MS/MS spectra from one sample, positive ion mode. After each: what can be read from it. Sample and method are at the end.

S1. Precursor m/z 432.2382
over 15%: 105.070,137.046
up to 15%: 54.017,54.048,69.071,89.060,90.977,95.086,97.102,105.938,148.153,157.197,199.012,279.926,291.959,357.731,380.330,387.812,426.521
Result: The ion is C24H34NO6+. A better scan would help confirm this. Elutes at 267 s.

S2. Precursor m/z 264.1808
over 15%: 89.024 [C3H5O3+],128.953,135.081 [C9H11O+],145.086 [C7H13O3+]
up to 15%: 57.071 [C4H9+],67.055 [C5H7+],71.014 [C3H3O2+],74.097,80.948,82.946,85.969,99.045 [C5H7O2+],101.060 [C5H9O2+],125.961,127.059,135.003,148.140,164.930,172.935,187.112,227.287,247.133,262.282
Result: Tentatively dibutyl (s)-malate, CCCCOC(=O)CC(O)C(=O)OCCCC (C12H22O5, [M+NH4]+). Elutes at 270 s.
Possible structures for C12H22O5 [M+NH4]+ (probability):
- 0.68 dibutyl (s)-malate, CCCCOC(=O)CC(O)C(=O)OCCCC
- 0.32 not listed

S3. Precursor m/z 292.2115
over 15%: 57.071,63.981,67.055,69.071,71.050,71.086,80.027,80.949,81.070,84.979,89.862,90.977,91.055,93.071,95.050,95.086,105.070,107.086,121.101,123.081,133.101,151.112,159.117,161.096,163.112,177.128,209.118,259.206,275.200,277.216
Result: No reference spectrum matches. No confident formula. Fragments with one fitting formula: 121.101 C9H13+, 107.086 C8H11+, 95.086 C7H11+, 93.071 C7H9+, 91.055 C7H7+, 81.070 C6H9+. Elutes at 273 s.

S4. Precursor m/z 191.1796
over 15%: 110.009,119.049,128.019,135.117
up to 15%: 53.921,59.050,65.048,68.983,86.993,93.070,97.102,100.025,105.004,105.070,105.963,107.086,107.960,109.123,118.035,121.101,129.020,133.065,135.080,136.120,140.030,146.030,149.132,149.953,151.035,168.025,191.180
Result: Ion formula probably C14H23+. A better scan would help confirm this. Some main peaks are unassigned, so the spectrum may be mixed. Elutes at 281 s.

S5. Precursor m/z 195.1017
over 15%: 81.071 [C6H9+],95.050 [C6H7O+],113.964,149.060 [C9H9O2+ loss of C2H6O],149.962,167.070 [C9H11O3+ loss of C2H4]
up to 15%: 67.055 [C5H7+],72.938,79.055 [C6H7+],83.930,85.946,91.055 [C7H7+],93.071 [C7H9+],95.086 [C7H11+],96.053,97.065,107.086 [C8H11+ loss of C3H4O3],109.959,119.951,121.029 [C7H5O2+ loss of C4H10O],123.081 [C8H11O+ loss of C3H4O2],125.964,126.972,131.951,131.974,133.101 [C10H13+ loss of CH2O3],135.044 [C8H7O2+ loss of C3H8O],135.117,149.133,150.063,154.967,159.117,168.074,172.978,177.127,195.102 [precursor]
Result: C11H15O3+; most likely C11H14O3 as [M+H]+. No structure assigned. Elutes at 293 s.
Possible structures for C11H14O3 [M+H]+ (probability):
- 0.06 Butyl paraben, CCCCOC(=O)c1ccc(O)cc1
- 0.04 Ethyl 4-ethoxybenzoate, CCOC(=O)c1ccc(OCC)cc1
- 0.90 not listed

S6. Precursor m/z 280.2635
over 15%: 55.055 [C4H7+],57.071 [C4H9+],67.055 [C5H7+],69.071 [C5H9+],71.086 [C5H11+],81.071 [C6H9+],83.086 [C6H11+],93.070 [C7H9+],95.086 [C7H11+],97.102 [C7H13+],107.086 [C8H11+],109.102 [C8H13+],119.086 [C9H11+],121.101 [C9H13+],123.117 [C9H15+],133.101 [C10H13+],135.117 [C10H15+],147.117 [C11H15+],149.133 [C11H17+],161.132,245.226 [C18H29+ loss of H2O + NH3],263.237 [C18H31O+ loss of NH3],280.263 [precursor]
up to 15%: 79.055 [C6H7+],97.065 [C6H9O+],100.076 [C5H10NO+],105.070 [C8H9+],111.081 [C7H11O+],114.092 [C6H12NO+],137.096 [C9H13O+],137.133 [C10H17+],142.123 [C8H16NO+],163.148 [C12H19+],175.148,179.179 [C13H23+],246.230
Result: Tentatively the lipid FA 18:2 amide (C18H33NO, [M+H]+). Elutes at 317 s.

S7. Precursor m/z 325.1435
over 15%: 179.086 [C14H11+],180.089,195.081 [C14H11O+],205.065 [C15H9O+],207.117 [C16H15+],223.076 [C15H11O2+],233.060,251.107 [C17H15O2+ loss of C3H6O2],303.921
up to 15%: 60.045,69.071 [C5H9+],72.922,74.990,80.949,81.019 [CH5O4+],83.086 [C6H11+],91.091,95.086 [C7H11+],97.102 [C7H13+],126.020,165.070 [C13H9+],167.086 [C13H11+],178.078,184.868,224.079,251.070 [C16H11O3+ loss of C4H10O],280.698,282.316
Result: C20H21O4+; most likely C20H20O4 as [M+H]+. No structure assigned. Elutes at 327 s.
Possible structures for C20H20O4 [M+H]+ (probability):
- 0.06 CCOC(=O)C1(C(=O)OCC)Cc2ccccc2-c2ccccc21 (in silico)
- 0.04 diethyl (E)-2,3-diphenylbut-2-enedioate, CCOC(=O)C(=C(C(=O)OCC)c1ccccc1)c1ccccc1
- 0.03 CCOC(=O)C1c2ccccc2-c2ccccc2C1C(=O)OCC (in silico)
- 0.87 not listed

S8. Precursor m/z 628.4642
over 15%: 57.071 [C4H9+],71.086 [C5H11+],85.102 [C6H13+],87.045 [C4H7O2+],89.060 [C4H9O2+],103.039 [C4H7O3+],133.086 [C6H13O3+]
up to 15%: 59.050 [C3H7O+],69.071 [C5H9+],74.917,83.086 [C6H11+],97.102 [C7H13+],103.076 [C5H11O2+],113.133 [C8H17+],145.079,171.790,262.834,311.931,460.160,461.303,479.820,548.718,563.976,618.295
Result: Tentatively CCCCCCCCCCCCCOCCOCCOCCOCCOCCOCCOCCOCCOCC(=O)O or a related isomer (C31H62O11, [M+NH4]+). Class: Carboxylic acids and derivatives. Elutes at 357 s.
Possible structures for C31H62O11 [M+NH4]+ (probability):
- 0.56 CCCCCCCCCCCCCOCCOCCOCCOCCOCCOCCOCCOCCOCC(=O)O
- 0.44 not listed

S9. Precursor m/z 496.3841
over 15%: 57.071 [C4H9+],59.050 [C3H7O+],71.086 [C5H11+],85.102 [C6H13+],87.045 [C4H7O2+],89.060 [C4H9O2+],103.039 [C4H7O3+],103.076 [C5H11O2+]
up to 15%: 53.924,63.966,69.071 [C5H9+],72.082,74.097,97.102 [C7H13+],104.043,121.086,122.873,123.117,131.071 [C6H11O3+],133.086 [C6H13O3+],137.027,141.918,147.065 [C6H11O4+],147.102 [C7H15O3+],148.926,163.097 [C7H15O4+],165.112,177.112 [C8H17O4+],184.074,206.940,251.149 [C11H23O6+],297.154,364.993,455.656
Result: Tentatively CCCCCCCCCCCCCOCCOCCOCCOCCOCCOCC(=O)O or a related isomer (C25H50O8, [M+NH4]+). Class: Carboxylic acids and derivatives. Elutes at 359 s.
Possible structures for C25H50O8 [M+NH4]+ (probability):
- 0.58 CCCCCCCCCCCCCOCCOCCOCCOCCOCCOCC(=O)O
- 0.42 not listed

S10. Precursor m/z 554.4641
over 15%: 57.071 [C4H9+],71.086 [C5H11+],85.102 [C6H13+],89.060,91.888,133.086
up to 15%: 53.904,69.957,71.085 [C5H11+],72.090,73.066 [C4H9O+],77.080,85.899,88.011,134.089,177.112,216.138 [C14H18NO+],277.163,327.201,442.531
Result: Tentatively CCCCCCCCCCCCCCCOCCOCCOCCOCCOCCOCCOCCO or a related isomer (C29H60O8, [M+NH4]+). Elutes at 365 s.
Possible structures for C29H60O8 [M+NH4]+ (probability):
- 0.48 CCCCCCCCCCCCCCCOCCOCCOCCOCCOCCOCCOCCO
- 0.04 CC(C)CCCC(C)CCCC(C)CCOCCOCCOCCOCCOCCOCCOCCO
- 0.48 not listed

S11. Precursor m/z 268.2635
over 15%: 60.045 [C2H6NO+],69.071 [C5H9+],83.086 [C6H11+],97.102 [C7H13+],226.253 [C15H32N+ loss of C2H2O],268.263 [precursor]
up to 15%: 50.933,55.055 [C4H7+],57.071 [C4H9+],70.079,71.086 [C5H11+],85.102 [C6H13+],90.977,91.888,95.086 [C7H11+],111.117 [C8H15+],184.889,189.904,194.071
Result: Ion formula probably C17H34NO+. Elutes at 421 s.

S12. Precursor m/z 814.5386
over 15%: 184.073
up to 15%: 60.082,65.919,86.097 [C5H12N+],95.086,120.966,125.000,146.982,152.809,164.008 [C2H8NNaO4P+],185.077,185.236,221.130,375.089,450.349,504.929,533.961,615.552,617.566,750.461
Result: Ion formula probably C45H78NNaO8P+. Another ion of the same compound would help confirm this. Elutes at 423 s.

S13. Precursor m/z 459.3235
over 15%: 119.086 [C9H11+],135.081 [C9H11O+],459.323 [precursor]
up to 15%: 61.032,107.086 [C8H11+],110.100,151.008,185.082,241.265,251.170,348.182,457.446
Result: Ion formula probably C30H44NaO2+. Another ion of the same compound would help confirm this. Elutes at 439 s.

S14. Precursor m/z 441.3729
over 15%: 441.373 [precursor]
up to 15%: 55.962,71.064,90.977,95.086 [C7H11+],107.086 [C8H11+],109.102 [C8H13+],124.837,137.132 [C10H17+],160.186,177.164 [C13H21+],189.164 [C14H21+],261.859
Result: Ion formula probably C30H49O2+. Elutes at 442 s.

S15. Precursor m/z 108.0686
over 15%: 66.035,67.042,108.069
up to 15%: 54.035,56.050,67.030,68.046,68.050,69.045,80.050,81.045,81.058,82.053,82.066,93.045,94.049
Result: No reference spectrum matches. No confident formula. Neutral losses: HCN to 81.058. Fragments with one fitting formula: 93.045 C5H5N2+, 81.045 C4H5N2+, 80.050 C5H6N+. Elutes at 446 s.

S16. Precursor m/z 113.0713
over 15%: 69.045 [C3H5N2+ loss of C2H4O],70.066 [C4H8N+ loss of HNCO],71.061 [C3H7N2+ loss of C2H2O],83.061 [C4H7N2+ loss of CH2O],96.081,113.071 [precursor]
up to 15%: 54.035 [C3H4N+ loss of C2H5NO],56.050 [C3H6N+ loss of C2H3NO],58.066 [C3H8N+ loss of C2HNO],59.061,68.050 [C4H6N+ loss of CH3NO],72.045,72.081,73.077,76.950,84.064,85.077 [C4H9N2+ loss of CO],89.002,92.932,95.061 [C5H7N2+ loss of H2O],97.056,97.076
Result: C5H9N2O+; most likely C5H8N2O as [M+H]+. No structure assigned. Elutes at 446 s.

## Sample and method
Sample origin: Homo sapiens
Mass spectrometer: Q Exactive
Study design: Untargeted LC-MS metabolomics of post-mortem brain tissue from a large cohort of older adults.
Material: brain tissue
Title: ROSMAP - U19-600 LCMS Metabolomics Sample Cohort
